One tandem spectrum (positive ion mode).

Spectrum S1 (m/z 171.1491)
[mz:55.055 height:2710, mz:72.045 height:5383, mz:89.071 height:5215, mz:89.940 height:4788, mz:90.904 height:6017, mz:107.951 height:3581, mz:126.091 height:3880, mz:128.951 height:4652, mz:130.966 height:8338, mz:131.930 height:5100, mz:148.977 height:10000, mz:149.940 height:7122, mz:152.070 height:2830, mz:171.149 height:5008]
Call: Ion formula probably C9H19N2O+. This scan alone may not settle the call. Some main peaks are unassigned, so the spectrum may be mixed. It comes off at 7.0 min.

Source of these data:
Organism or sample type: Mus musculus
MS platform: Q Exactive Plus
Treatment: infected, vehicle (water)
Health: acute Chagas disease
Method: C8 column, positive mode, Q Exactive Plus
Time: 17 days after infection
Material: oesophagus
Strain: C3H/HeJ
Project: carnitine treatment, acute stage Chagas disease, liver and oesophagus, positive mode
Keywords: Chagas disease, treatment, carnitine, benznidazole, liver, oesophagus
